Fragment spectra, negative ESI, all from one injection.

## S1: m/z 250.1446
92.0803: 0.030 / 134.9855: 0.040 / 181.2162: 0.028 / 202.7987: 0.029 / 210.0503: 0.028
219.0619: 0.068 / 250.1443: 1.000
Likely inorganic or metal-containing ion. A better scan would help confirm this. Eluted at 16.2 min. Energy setting: 21.5.

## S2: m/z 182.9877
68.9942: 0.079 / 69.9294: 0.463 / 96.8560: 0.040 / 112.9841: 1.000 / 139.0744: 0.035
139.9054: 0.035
Likely inorganic or metal-containing ion. A better scan would help confirm this. Eluted at 16.3 min. Energy setting: 21.5.

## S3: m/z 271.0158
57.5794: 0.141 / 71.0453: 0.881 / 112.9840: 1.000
Likely inorganic or metal-containing ion. A better scan would help confirm this. Eluted at 16.3 min. Energy setting: 21.5.

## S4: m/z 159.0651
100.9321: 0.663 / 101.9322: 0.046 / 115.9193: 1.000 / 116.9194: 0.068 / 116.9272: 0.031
Likely inorganic or metal-containing ion. The spectrum may be mixed. Eluted at 16.3 min. Energy setting: 21.5.

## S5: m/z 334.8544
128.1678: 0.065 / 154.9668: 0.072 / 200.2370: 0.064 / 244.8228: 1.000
Likely inorganic or metal-containing ion. Eluted at 16.3 min. Energy setting: 21.5.

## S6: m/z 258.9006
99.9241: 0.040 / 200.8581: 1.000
Likely inorganic or metal-containing ion. A better scan would help confirm this. Eluted at 16.3 min. Energy setting: 21.5.

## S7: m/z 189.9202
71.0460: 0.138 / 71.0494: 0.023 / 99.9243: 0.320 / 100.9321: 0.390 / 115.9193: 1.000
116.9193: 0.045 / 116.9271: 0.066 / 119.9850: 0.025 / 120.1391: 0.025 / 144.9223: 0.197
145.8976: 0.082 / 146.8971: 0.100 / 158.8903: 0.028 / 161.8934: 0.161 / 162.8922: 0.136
Likely inorganic or metal-containing ion. Eluted at 16.3 min. Energy setting: 21.5.

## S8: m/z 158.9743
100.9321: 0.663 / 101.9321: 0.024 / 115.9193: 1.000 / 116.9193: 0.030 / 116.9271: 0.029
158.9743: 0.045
Likely inorganic or metal-containing ion. Eluted at 16.3 min. Energy setting: 21.5.

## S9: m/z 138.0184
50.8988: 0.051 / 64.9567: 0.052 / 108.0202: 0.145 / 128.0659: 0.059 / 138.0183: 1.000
Likely inorganic or metal-containing ion. A better scan would help confirm this. Eluted at 16.3 min. Energy setting: 21.5.

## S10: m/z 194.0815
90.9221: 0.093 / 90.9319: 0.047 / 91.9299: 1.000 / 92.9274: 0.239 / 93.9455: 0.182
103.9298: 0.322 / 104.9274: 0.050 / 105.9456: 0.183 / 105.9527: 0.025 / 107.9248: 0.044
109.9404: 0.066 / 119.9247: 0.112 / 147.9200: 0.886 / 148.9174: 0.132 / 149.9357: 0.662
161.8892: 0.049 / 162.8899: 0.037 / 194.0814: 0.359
Likely inorganic or metal-containing ion. The spectrum may be mixed. Eluted at 16.3 min. Energy setting: 21.5.

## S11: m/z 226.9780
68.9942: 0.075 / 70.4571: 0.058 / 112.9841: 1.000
Likely inorganic or metal-containing ion. A better scan would help confirm this. Eluted at 16.3 min. Energy setting: 21.5.

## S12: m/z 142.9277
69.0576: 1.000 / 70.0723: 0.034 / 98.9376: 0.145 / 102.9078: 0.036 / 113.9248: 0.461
Likely inorganic or metal-containing ion. A better scan would help confirm this. Eluted at 16.3 min. Energy setting: 21.5.

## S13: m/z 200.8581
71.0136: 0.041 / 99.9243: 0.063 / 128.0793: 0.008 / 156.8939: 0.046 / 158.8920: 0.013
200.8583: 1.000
Likely inorganic or metal-containing ion. Eluted at 16.3 min. Energy setting: 21.5.

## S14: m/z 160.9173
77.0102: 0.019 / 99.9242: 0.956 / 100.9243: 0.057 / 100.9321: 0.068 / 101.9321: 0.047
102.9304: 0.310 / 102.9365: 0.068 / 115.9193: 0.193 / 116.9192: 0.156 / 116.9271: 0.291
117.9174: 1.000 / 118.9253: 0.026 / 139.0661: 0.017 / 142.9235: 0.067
Likely inorganic or metal-containing ion. The spectrum may be mixed. Eluted at 16.3 min. Energy setting: 21.5.

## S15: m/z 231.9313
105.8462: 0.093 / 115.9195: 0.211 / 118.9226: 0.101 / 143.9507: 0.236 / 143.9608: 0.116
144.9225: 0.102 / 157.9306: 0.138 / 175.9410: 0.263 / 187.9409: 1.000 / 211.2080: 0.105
Likely inorganic or metal-containing ion. Eluted at 16.3 min. Energy setting: 21.5.

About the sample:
Species: Solanum lycopersicum
Acquired on: Thermo Q Exactive Plus Orbitrap
Material: roots
Method: C30 reversed phase, negative mode
Extract: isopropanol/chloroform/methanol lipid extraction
Treatment: hypoxia (48 h waterlogging)
Strain: Moneymaker
This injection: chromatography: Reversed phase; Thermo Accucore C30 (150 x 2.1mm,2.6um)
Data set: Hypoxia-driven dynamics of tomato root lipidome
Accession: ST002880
